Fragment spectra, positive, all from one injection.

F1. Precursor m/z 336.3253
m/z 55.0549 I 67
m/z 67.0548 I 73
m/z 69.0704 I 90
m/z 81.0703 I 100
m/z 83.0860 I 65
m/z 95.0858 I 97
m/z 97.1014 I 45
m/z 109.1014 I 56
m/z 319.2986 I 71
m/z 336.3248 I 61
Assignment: A weak lead: FA 22:2 amide, C22H41NO, [M+H]+. Eluted at 3.4 min.
Peak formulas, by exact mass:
  336.3248 C22H42NO+ precursor
  319.2986 C22H39O+
  109.1014 C8H13+
  97.1014 C7H13+
  95.0858 C7H11+
  83.0860 C6H11+
  81.0703 C6H9+
  69.0704 C5H9+
  67.0548 C5H7+
  55.0549 C4H7+

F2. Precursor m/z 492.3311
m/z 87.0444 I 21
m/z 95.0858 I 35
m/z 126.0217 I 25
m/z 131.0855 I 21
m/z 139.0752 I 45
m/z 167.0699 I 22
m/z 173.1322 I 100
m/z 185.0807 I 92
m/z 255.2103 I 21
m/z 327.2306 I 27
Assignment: Ion formula probably C28H46NO6+. Eluted at 3.3 min.
Peak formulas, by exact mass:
  255.2103 C19H27+
  185.0807 C9H13O4+
  173.1322 C13H17+
  167.0699 C9H11O3+
  139.0752 C8H11O2+
  131.0855 C10H11+
  95.0858 C7H11+
  87.0444 C4H7O2+

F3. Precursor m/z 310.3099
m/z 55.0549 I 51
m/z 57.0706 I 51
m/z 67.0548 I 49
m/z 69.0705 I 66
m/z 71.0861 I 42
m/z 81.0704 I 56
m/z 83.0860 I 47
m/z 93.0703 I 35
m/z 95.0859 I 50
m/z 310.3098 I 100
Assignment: Likely formula C20H39NO ([M+H]+, ion C20H40NO+). Eluted at 3.4 min.
Peak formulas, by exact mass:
  310.3098 C20H40NO+ precursor
  95.0859 C7H11+
  93.0703 C7H9+
  83.0860 C6H11+
  81.0704 C6H9+
  71.0861 C5H11+
  69.0705 C5H9+
  67.0548 C5H7+
  57.0706 C4H9+
  55.0549 C4H7+

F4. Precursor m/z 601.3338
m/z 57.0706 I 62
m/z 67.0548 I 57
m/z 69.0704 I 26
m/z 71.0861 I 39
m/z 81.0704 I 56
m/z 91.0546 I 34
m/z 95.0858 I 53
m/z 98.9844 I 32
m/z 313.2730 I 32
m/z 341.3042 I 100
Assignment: Probably LPI 18:0, C27H53O12P, as [M+H]+. Eluted at 3.1 min.
Peak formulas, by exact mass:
  341.3042 C21H41O3+
  313.2730 C19H37O3+
  98.9844 H4O4P+
  95.0858 C7H11+
  91.0546 C7H7+
  81.0704 C6H9+
  71.0861 C5H11+
  69.0704 C5H9+
  67.0548 C5H7+
  57.0706 C4H9+

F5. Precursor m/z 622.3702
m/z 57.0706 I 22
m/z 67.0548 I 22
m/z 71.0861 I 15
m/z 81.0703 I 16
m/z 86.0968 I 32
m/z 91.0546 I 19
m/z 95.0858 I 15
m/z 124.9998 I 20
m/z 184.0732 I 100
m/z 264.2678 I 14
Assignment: Ion formula probably C30H57NO10P+. Eluted at 3.1 min.
Peak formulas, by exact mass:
  264.2678 C18H34N+
  184.0732 C5H15NO4P+
  124.9998 C2H6O4P+
  95.0858 C7H11+
  91.0546 C7H7+
  86.0968 C5H12N+
  81.0703 C6H9+
  71.0861 C5H11+
  67.0548 C5H7+
  57.0706 C4H9+

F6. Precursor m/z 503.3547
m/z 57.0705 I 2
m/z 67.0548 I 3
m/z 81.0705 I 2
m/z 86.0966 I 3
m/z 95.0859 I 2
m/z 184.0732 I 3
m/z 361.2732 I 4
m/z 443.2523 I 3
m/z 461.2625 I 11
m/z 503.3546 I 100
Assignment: Small ions: 95.0859 C7H11+, 86.0966 C5H12N+, 81.0705 C6H9+, 67.0548 C5H7+, 57.0705 C4H9+. No confident formula. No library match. Eluted at 3.0 min.

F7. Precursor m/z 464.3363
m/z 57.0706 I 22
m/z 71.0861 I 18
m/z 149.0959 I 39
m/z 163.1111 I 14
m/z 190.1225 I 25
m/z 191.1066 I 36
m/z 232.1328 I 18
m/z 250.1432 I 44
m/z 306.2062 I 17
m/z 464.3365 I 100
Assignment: Ion formula probably C27H46NO5+. Eluted at 3.5 min.
Peak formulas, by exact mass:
  464.3365 C27H46NO5+ precursor
  306.2062 C18H28NO3+
  250.1432 C14H20NO3+
  232.1328 C14H18NO2+
  191.1066 C12H15O2+
  190.1225 C12H16NO+
  163.1111 C11H15O+
  149.0959 C10H13O+
  71.0861 C5H11+
  57.0706 C4H9+

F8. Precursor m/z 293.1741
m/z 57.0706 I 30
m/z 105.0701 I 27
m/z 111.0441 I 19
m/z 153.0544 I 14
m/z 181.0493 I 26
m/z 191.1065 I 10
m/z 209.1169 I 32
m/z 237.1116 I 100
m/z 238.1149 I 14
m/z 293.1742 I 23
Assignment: Likely formula C17H24O4 ([M+H]+, ion C17H25O4+). Eluted at 3.1 min.
Peak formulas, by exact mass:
  293.1742 C17H25O4+ precursor
  237.1116 C13H17O4+
  209.1169 C12H17O3+
  191.1065 C12H15O2+
  181.0493 C9H9O4+
  153.0544 C8H9O3+
  111.0441 C6H7O2+
  105.0701 C8H9+
  57.0706 C4H9+

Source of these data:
Instrument: Q Exactive Plus
Study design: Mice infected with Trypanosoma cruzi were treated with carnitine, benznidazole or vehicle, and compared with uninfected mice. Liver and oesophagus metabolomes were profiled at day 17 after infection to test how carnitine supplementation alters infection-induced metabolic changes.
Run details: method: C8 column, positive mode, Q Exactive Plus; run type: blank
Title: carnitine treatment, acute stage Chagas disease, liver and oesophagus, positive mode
